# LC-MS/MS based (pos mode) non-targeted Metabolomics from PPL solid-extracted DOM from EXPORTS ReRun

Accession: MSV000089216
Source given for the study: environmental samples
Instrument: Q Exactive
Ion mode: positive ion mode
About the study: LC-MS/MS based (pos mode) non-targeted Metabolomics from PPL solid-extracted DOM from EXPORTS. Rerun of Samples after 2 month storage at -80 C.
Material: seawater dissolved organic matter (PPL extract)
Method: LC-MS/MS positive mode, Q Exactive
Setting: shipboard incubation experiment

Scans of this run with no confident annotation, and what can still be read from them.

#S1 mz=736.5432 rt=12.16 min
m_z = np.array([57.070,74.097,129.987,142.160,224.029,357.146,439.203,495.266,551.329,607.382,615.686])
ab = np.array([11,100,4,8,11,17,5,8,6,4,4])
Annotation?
Low-mass fragments fit 74.097 C4H12N+, 57.070 C4H9+.

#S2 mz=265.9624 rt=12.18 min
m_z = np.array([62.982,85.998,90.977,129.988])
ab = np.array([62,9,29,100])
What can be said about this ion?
Likely inorganic or metal-containing ion. (p = 0.80)

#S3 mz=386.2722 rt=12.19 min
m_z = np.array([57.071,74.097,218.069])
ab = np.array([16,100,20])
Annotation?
Low-mass fragments fit 74.097 C4H12N+. Tentative formulas, best first: C21H40NO3S+ (39% of fragment height).

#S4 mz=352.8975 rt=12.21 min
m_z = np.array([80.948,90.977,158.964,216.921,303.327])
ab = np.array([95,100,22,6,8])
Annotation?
Likely inorganic or metal-containing ion. (p = 0.80)

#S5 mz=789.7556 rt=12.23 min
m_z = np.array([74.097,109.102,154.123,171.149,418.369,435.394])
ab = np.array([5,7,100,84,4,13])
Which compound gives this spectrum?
Low-mass fragments fit 171.149 C9H19N2O+, 154.123 C9H16NO+, 109.102 C8H13+, 74.097 C4H12N+.

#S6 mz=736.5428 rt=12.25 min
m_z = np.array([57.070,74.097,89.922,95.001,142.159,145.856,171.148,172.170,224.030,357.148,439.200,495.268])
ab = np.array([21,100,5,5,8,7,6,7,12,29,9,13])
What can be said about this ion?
Low-mass fragments fit 172.170 C10H22NO+, 142.159 C9H20N+, 74.097 C4H12N+, 57.070 C4H9+.

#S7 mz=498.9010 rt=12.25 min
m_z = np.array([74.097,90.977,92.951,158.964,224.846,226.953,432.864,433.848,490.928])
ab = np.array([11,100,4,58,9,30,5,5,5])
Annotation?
Probably not a sample metabolite as such: salt cluster ion, C7H3O10F6Na6+. (p = 0.96)

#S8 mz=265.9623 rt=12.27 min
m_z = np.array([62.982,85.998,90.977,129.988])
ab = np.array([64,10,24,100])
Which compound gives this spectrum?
Likely inorganic or metal-containing ion. (p = 0.80)

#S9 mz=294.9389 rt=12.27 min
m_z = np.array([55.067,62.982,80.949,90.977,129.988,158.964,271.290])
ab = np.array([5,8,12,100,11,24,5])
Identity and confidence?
Likely inorganic or metal-containing ion. (p = 0.80)

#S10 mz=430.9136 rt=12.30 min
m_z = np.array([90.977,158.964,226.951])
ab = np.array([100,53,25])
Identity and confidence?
Probably not a sample metabolite as such: salt cluster ion, C6H6O12Na7+. (p = 0.84)

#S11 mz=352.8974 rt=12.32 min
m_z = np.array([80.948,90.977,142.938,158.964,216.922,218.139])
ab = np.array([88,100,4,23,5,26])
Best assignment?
Likely inorganic or metal-containing ion. (p = 0.80)

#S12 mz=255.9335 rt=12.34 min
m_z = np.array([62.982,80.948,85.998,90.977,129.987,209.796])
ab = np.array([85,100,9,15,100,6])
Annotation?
Likely inorganic or metal-containing ion. (p = 0.80)

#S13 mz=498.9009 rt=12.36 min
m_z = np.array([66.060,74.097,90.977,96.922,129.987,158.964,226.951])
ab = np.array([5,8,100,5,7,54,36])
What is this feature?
Probably not a sample metabolite as such: salt cluster ion, C7H3O10F6Na6+. (p = 0.96)

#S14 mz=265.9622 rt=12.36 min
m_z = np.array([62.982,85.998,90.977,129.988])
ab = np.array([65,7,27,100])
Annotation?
Likely inorganic or metal-containing ion. (p = 0.80)

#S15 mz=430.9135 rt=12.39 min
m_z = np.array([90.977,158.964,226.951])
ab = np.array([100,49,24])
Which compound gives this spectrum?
Probably not a sample metabolite as such: salt cluster ion, C6H6O12Na7+. (p = 0.84)

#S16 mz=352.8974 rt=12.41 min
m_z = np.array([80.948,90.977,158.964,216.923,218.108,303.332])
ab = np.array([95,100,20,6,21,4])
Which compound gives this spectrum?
Likely inorganic or metal-containing ion. (p = 0.80)

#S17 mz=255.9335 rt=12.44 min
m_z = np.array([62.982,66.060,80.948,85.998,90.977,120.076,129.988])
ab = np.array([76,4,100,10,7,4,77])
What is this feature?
Likely inorganic or metal-containing ion. (p = 0.80)

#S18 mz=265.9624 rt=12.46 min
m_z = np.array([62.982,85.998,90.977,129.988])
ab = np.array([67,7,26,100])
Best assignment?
Likely inorganic or metal-containing ion. (p = 0.80)

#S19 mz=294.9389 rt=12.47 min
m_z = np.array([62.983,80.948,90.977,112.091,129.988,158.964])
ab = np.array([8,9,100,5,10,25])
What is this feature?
Likely inorganic or metal-containing ion. (p = 0.80)

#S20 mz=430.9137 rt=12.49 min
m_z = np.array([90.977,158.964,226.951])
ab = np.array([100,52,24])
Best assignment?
Probably not a sample metabolite as such: salt cluster ion, C6H6O12Na7+. (p = 0.84)

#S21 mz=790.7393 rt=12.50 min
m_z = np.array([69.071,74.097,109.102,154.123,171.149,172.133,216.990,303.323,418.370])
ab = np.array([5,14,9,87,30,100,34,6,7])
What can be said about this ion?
Low-mass fragments fit 172.133 C9H18NO2+, 171.149 C9H19N2O+, 154.123 C9H16NO+, 109.102 C8H13+.

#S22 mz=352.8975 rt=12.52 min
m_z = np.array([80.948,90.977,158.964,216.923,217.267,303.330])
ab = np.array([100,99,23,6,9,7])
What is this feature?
Likely inorganic or metal-containing ion. (p = 0.80)
